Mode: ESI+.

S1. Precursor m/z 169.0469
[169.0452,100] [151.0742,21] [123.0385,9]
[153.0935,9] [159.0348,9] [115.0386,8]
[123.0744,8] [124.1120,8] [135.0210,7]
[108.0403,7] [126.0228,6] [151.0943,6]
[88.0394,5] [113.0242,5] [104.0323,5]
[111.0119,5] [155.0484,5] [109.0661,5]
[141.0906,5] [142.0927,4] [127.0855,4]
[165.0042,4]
Small ions: 115.0386 C5H7O3+, 88.0394 C3H6NO2+. RT = 0.6 min

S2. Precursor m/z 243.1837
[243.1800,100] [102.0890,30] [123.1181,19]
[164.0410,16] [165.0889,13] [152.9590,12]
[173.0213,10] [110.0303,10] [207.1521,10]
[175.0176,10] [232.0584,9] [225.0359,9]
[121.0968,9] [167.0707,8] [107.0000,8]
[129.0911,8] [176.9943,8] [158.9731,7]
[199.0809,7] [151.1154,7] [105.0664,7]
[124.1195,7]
Not annotated. RT = 1.8 min

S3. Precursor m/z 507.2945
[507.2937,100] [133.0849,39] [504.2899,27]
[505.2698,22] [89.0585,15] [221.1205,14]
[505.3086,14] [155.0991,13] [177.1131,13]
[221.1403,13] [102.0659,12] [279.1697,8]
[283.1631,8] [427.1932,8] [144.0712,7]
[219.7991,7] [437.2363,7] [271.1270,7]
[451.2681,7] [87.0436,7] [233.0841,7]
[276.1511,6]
Small ions: 102.0659 C3H8N3O+, 87.0436 C4H7O2+. RT = 3.9 min

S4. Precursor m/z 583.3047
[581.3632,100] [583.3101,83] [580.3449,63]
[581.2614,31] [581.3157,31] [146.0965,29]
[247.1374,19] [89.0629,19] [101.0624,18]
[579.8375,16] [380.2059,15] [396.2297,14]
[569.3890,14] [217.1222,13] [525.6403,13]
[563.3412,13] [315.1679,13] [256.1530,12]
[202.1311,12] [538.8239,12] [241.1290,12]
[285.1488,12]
Small ions: 146.0965 C10H12N+. RT = 4.4 min

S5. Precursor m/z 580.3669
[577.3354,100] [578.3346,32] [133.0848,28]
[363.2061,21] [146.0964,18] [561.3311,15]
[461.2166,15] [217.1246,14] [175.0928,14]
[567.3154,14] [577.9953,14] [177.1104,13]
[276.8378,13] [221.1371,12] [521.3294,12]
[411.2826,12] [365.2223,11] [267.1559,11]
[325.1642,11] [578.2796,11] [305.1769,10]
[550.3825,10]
Small ions: 146.0964 C10H12N+. RT = 4.5 min

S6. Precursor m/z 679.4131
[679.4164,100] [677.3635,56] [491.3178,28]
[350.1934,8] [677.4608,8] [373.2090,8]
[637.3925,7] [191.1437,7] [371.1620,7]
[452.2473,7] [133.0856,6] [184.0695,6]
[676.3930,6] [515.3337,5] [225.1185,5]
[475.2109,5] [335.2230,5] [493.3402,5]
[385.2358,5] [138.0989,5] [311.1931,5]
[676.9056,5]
Small ions: 133.0856 C6H13O3+. RT = 5.6 min
